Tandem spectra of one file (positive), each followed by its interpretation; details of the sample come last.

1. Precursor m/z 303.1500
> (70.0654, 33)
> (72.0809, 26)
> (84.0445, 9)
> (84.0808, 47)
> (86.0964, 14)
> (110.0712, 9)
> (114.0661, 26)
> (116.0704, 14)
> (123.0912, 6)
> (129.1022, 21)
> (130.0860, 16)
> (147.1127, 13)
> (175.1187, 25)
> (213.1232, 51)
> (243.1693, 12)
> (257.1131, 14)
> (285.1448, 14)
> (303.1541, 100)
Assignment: Small ions: 147.1127 C6H15N2O2+, 130.0860 C6H12NO2+, 129.1022 C6H13N2O+, 123.0912 C7H11N2+, 116.0704 C5H10NO2+, 114.0661 C4H8N3O+, 110.0712 C5H8N3+, 86.0964 C5H12N+, 84.0808 C5H10N+, 84.0445 C4H6NO+, 72.0809 C4H10N+, 70.0654 C4H8N+. Commonly read as 110.0712 (histidine immonium), 86.0964 (leucine or isoleucine immonium), 84.0808 (lysine or pipecolate immonium), though other structures fit. Formula: undetermined. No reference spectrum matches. Eluted at 0.3 min.

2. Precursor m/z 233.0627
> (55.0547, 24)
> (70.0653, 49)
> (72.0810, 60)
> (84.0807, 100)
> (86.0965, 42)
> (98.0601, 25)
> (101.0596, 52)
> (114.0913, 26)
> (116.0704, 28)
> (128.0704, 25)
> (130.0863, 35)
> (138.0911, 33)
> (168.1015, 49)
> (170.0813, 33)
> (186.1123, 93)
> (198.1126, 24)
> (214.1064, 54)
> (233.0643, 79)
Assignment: Small ions: 128.0704 C6H10NO2+, 101.0596 C5H9O2+, 98.0601 C5H8NO+, 70.0653 C4H8N+, 55.0547 C4H7+. Commonly read as 70.0653 (proline immonium), though other structures fit. Formula: undetermined. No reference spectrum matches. Eluted at 0.3 min.

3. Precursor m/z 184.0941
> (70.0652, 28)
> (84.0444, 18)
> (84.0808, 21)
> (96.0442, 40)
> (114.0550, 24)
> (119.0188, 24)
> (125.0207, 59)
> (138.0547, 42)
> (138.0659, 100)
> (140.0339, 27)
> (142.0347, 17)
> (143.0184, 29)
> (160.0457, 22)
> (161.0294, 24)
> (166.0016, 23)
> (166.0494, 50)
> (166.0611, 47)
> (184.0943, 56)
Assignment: Tentatively Carnitine, C[N+](C)(C)CC(O)CC(=O)O (C7H15NO3, [M+Na]+). Eluted at 0.3 min.

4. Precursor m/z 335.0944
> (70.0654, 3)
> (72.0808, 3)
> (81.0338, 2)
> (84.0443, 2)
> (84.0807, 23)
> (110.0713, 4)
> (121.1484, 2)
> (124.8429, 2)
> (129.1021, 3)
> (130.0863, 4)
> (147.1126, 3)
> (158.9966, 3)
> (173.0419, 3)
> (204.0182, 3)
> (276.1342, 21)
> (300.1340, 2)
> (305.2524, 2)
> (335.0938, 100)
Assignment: Losses from the precursor: C6H10O5 to 173.0419. Small ions: 130.0863 C6H12NO2+, 129.1021 C6H13N2O+, 110.0713 C5H8N3+, 84.0807 C5H10N+, 84.0443 C4H6NO+, 81.0338 C5H5O+, 72.0808 C4H10N+, 70.0654 C4H8N+. Commonly read as 110.0713 (histidine immonium), 84.0807 (lysine or pipecolate immonium), though other structures fit. Formula: undetermined. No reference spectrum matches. Eluted at 0.3 min.

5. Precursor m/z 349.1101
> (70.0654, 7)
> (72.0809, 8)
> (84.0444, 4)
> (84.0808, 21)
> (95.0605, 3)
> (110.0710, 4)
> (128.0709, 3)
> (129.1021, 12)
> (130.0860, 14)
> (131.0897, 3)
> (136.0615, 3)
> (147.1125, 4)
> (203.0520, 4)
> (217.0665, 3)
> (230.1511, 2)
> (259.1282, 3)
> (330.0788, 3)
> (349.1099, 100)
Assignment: Losses from the precursor: C6H10O4 to 203.0520. Small ions: 147.1125 C6H15N2O2+, 136.0615 C5H6N5+, 130.0860 C6H12NO2+, 129.1021 C6H13N2O+, 128.0709 C6H10NO2+, 110.0710 C5H8N3+, 95.0605 C5H7N2+, 84.0808 C5H10N+, 84.0444 C4H6NO+, 72.0809 C4H10N+, 70.0654 C4H8N+. Commonly read as 110.0710 (histidine immonium), 84.0808 (lysine or pipecolate immonium), 84.0444 (glutamate or glutamine fragment), though other structures fit. Formula: undetermined. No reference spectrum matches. Eluted at 0.3 min.

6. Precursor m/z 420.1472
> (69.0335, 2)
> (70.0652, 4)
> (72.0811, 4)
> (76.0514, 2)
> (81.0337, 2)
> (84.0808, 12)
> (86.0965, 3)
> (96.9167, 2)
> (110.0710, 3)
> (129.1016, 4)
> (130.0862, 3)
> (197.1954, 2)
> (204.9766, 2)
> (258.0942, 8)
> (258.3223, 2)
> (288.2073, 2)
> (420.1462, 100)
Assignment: Ion formula probably C15H27NNaO11+. This scan alone may not settle the call. Eluted at 0.4 min.
Peaks:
m/z 420.1462 precursor
m/z 258.0942 C9H17NNaO6+
m/z 130.0862 C6H12NO2+
m/z 86.0965 C5H12N+
m/z 84.0808 C5H10N+
m/z 81.0337 C5H5O+
m/z 72.0811 C4H10N+
m/z 70.0652 C4H8N+
m/z 69.0335 C4H5O+
Possible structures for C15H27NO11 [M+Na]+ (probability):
COC1OC(CO)C(O)C(OC2OC(CO)C(O)C(O)C2O)C1NC(C)=O, p=12%
beta-Galp-(1->4)-GlcpNAc-OMe, COC1OC(CO)C(OC2OC(CO)C(O)C(O)C2O)C(O)C1NC(C)=O, p=8%
COCC1OC(O)C(NC(C)=O)C(OC2OC(CO)C(O)C(O)C2O)C1O, p=5%
C=C(N)COCC1OC(OC2(CO)OC(CO)C(O)C2O)C(O)C(O)C1O, p=4%
something else, p=71%

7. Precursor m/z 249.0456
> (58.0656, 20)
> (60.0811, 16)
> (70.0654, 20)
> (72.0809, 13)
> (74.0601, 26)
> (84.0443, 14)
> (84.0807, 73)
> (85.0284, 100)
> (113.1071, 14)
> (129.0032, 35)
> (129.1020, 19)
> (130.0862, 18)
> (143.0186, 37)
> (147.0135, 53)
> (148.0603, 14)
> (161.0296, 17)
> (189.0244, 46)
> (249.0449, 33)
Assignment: Losses from the precursor: C2H4O2 to 189.0244. Formula: undetermined. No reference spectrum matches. Eluted at 0.3 min.

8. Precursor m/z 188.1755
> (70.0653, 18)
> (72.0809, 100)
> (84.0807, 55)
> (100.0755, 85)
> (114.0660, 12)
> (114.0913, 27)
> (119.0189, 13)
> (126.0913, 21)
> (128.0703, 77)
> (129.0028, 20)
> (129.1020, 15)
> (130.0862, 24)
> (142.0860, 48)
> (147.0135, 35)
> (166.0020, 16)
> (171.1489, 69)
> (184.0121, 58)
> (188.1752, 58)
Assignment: Tentatively N1-Acetylspermidine, CC(=O)NCCCNCCCCN (C9H21N3O, [M+H]+). Likely class: Carboximidic acids and derivatives. Eluted at 0.3 min.
Peaks:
m/z 188.1752 precursor
m/z 171.1489 C9H19N2O+ (loss of NH3)
m/z 129.1020 C6H13N2O+ (loss of C3H9N)
m/z 114.0913 C6H12NO+ (loss of C3H10N2)
m/z 100.0755 C5H10NO+ (loss of C4H12N2)
m/z 84.0807 C5H10N+
m/z 72.0809 C4H10N+
m/z 70.0653 C4H8N+
Possible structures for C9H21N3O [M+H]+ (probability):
N1-Acetylspermidine, CC(=O)NCCCNCCCCN, p=62%
N8-Acetylspermidine, CC(=O)NCCCCNCCCN, p=5%
something else, p=33%

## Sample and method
Organism: Rattus
Acquired on: Q Exactive
Preparation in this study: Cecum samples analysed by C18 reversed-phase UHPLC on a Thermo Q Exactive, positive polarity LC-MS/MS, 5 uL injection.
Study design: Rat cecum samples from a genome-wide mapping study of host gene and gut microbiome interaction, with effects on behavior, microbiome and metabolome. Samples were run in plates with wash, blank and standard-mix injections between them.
Material: cecum
Method: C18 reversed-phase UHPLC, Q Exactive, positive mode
Title: SEED - Rat Cecum
